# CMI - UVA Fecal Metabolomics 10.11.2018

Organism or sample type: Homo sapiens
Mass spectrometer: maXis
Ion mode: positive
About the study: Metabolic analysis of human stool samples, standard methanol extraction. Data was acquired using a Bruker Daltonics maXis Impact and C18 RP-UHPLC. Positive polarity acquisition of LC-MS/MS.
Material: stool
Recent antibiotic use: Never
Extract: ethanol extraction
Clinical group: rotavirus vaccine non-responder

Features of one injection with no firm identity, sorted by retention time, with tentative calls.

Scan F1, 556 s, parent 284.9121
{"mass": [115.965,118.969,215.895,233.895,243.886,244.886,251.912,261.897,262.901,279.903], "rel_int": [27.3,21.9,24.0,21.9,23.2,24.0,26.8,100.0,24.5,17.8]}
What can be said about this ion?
Reads as inorganic or metal-containing ion.

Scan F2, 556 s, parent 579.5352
{"mass": [81.069,95.086,97.064,97.102,135.119,247.243,265.255,268.303,297.280,577.519], "rel_int": [22.6,28.8,15.8,19.2,18.1,42.1,100.0,18.8,64.0,71.2], "assignment": ["","C7H11+","","C7H13+","","C18H31+","C18H33O+","","C19H37O2+",""]}
What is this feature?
Tentative composition C37H71O4+.

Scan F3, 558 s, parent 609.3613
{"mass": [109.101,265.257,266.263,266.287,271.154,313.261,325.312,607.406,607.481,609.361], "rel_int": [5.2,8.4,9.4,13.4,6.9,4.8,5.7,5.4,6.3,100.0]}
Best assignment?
Low-mass fragments fit 109.101 C8H13+.

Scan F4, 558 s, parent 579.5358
{"mass": [81.071,83.085,95.086,97.100,109.101,247.245,265.254,268.299,297.283,577.518], "rel_int": [33.1,17.7,27.1,19.5,23.9,33.4,87.3,17.8,32.1,100.0], "assignment": ["C6H9+","C6H11+","C7H11+","","C8H13+","","C18H33O+","","",""]}
Annotation?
Tentative composition C37H71O4+.

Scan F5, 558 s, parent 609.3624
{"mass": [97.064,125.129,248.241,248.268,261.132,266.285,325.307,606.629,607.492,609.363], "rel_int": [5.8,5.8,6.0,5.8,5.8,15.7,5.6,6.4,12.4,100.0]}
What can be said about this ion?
No confident match or formula.

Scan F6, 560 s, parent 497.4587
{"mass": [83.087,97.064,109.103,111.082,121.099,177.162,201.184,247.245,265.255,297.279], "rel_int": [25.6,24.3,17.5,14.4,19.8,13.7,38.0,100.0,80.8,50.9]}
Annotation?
Tentative composition C31H61O4+. Some main peaks are unassigned, so the spectrum may be mixed.

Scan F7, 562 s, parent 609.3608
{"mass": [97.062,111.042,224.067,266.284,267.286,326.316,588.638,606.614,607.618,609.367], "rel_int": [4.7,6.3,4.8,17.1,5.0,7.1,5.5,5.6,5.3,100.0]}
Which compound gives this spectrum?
Unknown.

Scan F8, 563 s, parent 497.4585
{"mass": [93.069,97.099,135.119,149.133,163.149,247.243,248.250,265.255,266.256,297.281], "rel_int": [22.4,15.4,20.0,17.4,15.3,75.4,25.8,100.0,17.5,70.5], "assignment": ["","","","C11H17+","C12H19+","C18H31+","","","","C19H37O2+"]}
Annotation?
Tentative composition C31H61O4+. This scan alone may not settle the call.

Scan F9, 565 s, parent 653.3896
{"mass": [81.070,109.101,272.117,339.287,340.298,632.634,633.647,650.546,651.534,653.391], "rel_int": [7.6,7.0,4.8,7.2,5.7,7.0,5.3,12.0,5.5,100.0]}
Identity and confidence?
Tentative composition C35H57O11+. This scan alone may not settle the call.

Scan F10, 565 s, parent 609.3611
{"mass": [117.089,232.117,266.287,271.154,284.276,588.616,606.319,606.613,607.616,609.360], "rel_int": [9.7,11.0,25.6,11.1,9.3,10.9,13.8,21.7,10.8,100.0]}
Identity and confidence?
Not annotated.

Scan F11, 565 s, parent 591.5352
{"mass": [99.080,108.086,117.091,175.137,245.227,247.242,263.239,265.252,310.309,311.295], "rel_int": [34.8,60.1,51.1,41.4,38.8,51.1,42.7,72.9,33.1,100.0], "assignment": ["C6H11O+","","C6H13O2+","","C18H29+","C18H31+","C18H31O+","","","C20H39O2+"]}
Best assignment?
Tentative composition C38H71O4+. This scan alone may not settle the call.

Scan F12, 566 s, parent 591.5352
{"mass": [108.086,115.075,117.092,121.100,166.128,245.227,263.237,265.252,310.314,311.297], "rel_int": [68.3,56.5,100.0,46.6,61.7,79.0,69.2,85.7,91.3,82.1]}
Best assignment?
Low-mass fragments fit 117.092 C6H13O2+.

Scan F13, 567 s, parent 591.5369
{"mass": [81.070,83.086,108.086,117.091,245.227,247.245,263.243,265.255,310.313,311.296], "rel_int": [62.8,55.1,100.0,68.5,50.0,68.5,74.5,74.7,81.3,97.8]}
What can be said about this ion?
Tentative composition C38H71O4+.

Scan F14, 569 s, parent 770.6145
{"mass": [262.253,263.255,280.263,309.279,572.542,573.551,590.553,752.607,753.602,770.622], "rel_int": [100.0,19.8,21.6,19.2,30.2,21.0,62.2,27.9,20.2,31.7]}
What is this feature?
Ion formula C44H84NO9+; adduct and structure open.

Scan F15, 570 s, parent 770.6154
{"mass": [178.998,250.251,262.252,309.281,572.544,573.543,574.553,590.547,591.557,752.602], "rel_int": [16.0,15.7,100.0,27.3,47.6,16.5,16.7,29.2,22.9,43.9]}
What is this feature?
Ion formula C44H84NO9+; adduct and structure open. This scan alone may not settle the call.

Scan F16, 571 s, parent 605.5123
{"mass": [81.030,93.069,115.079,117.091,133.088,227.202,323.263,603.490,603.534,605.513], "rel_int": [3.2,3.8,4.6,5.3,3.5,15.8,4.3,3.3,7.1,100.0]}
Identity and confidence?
Tentative composition C36H70NaO5+. This ion alone may not settle the call.

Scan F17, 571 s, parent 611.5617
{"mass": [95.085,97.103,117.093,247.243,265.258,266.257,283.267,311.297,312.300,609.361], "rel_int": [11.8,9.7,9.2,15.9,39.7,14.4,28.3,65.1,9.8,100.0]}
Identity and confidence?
Low-mass fragments fit 95.085 C7H11+.

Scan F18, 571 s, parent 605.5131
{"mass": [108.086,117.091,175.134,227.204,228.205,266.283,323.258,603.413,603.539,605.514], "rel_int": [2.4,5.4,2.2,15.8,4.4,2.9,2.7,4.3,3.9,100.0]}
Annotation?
Tentative composition C36H70NaO5+. This ion alone may not settle the call.

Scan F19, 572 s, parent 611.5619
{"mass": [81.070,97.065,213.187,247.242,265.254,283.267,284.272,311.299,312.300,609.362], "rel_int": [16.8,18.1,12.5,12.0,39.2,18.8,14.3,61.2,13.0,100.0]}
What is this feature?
Tentative composition C38H75O5+. This ion alone may not settle the call.

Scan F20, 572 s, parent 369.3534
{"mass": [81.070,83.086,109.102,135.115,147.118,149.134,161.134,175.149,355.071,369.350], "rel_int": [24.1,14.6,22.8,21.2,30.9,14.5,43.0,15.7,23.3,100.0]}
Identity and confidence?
Low-mass fragments fit 147.118 C11H15+, 109.102 C8H13+, 83.086 C6H11+, 81.070 C6H9+.

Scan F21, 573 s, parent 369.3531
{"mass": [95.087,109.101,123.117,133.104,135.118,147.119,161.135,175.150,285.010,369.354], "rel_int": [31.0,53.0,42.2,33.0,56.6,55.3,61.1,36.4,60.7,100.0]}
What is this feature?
Ion formula C27H45+; adduct and structure open. Some main peaks are unassigned, so the spectrum may be mixed.

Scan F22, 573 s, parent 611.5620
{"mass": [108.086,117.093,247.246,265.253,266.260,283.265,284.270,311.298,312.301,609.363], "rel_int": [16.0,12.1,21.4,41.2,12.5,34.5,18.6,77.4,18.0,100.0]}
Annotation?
Tentative composition C38H75O5+. This ion alone may not settle the call. Some main peaks are unassigned, so the spectrum may be mixed.

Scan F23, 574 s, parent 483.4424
{"mass": [81.068,85.101,95.086,109.101,183.176,201.187,219.196,247.243,265.254,266.257], "rel_int": [32.7,35.1,54.4,23.6,39.8,41.8,35.0,40.8,100.0,29.1], "assignment": ["","C6H13+","C7H11+","C8H13+","C12H23O+","","C12H27O3+","C18H31+","C18H33O+",""]}
Identity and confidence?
Ion formula C30H59O4+; adduct and structure open. This scan alone may not settle the call.
Structure candidates for C30H58O4 [M+H]+, most likely first: 14-dodecanoyloxyoctadecanoic acid, CCCCCCCCCCCC(=O)OC(CCCC)CCCCCCCCCCCCC(=O)O, p=4%; 11-dodecanoyloxyoctadecanoic acid, CCCCCCCCCCCC(=O)OC(CCCCCCC)CCCCCCCCCC(=O)O, p=3%; 4-dodecanoyloxyoctadecanoic acid, CCCCCCCCCCCCCCC(CCC(=O)O)OC(=O)CCCCCCCCCCC, p=3%; 5-dodecanoyloxyoctadecanoic acid, CCCCCCCCCCCCCC(CCCC(=O)O)OC(=O)CCCCCCCCCCC, p=3%; not listed, p=87%

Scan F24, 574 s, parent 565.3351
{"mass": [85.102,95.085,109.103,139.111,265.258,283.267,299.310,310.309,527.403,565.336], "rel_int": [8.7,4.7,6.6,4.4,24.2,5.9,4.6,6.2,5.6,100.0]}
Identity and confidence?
Low-mass fragments fit 85.102 C6H13+.

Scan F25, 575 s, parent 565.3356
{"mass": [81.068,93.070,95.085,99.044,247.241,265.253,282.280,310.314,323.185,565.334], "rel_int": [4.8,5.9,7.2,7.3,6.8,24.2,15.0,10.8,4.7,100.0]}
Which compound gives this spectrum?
Low-mass fragments fit 93.070 C7H9+.

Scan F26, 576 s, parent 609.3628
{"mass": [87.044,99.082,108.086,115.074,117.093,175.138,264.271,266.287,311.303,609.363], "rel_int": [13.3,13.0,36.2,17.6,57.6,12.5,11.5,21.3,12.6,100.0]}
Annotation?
Low-mass fragments fit 99.082 C6H11O+, 87.044 C4H7O2+.

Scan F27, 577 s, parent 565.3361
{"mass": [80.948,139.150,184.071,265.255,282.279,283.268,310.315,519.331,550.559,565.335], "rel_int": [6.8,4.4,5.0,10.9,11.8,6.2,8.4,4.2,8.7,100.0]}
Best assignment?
Losses from the precursor: CH2O2 to 519.331. Low-mass fragments fit 139.150 C10H19+.

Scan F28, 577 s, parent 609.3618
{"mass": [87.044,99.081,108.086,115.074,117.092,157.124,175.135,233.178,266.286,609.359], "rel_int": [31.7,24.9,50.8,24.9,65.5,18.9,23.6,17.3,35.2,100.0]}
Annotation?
Low-mass fragments fit 117.092 C6H13O2+, 99.081 C6H11O+, 87.044 C4H7O2+.

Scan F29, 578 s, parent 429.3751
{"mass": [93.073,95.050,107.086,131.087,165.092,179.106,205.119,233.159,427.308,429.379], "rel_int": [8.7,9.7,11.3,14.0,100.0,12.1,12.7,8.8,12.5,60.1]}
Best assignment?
Tentative formulas, best first: C29H49O2+, score 0.51. Assuming C29H49O2+: main product ions: 165.092 C10H13O2+, 131.087 C10H11+, 107.086 C8H11+, 95.050 C6H7O+.

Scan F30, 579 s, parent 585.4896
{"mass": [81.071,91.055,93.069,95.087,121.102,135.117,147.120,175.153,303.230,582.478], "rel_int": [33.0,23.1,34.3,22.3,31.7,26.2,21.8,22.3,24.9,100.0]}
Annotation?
Tentative composition C38H65O4+.

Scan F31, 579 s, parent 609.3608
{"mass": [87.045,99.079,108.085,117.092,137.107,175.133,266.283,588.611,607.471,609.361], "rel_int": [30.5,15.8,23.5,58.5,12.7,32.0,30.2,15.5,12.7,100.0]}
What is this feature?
Low-mass fragments fit 137.107 C8H13N2+, 117.092 C6H13O2+, 87.045 C4H7O2+.

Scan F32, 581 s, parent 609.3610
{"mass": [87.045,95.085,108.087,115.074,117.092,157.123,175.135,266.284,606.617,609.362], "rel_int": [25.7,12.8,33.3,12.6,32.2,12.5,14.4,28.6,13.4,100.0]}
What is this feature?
Low-mass fragments fit 117.092 C6H13O2+, 87.045 C4H7O2+.

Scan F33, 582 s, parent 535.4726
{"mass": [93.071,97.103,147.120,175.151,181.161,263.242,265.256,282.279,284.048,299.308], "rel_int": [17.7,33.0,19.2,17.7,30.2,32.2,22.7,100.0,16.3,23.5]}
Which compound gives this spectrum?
Tentative composition C34H63O4+. This scan alone may not settle the call. Some main peaks are unassigned, so the spectrum may be mixed.

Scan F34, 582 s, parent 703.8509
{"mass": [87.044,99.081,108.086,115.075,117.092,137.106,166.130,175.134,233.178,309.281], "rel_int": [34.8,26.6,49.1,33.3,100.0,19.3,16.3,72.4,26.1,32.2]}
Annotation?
Low-mass fragments fit 117.092 C6H13O2+, 99.081 C6H11O+, 87.044 C4H7O2+.
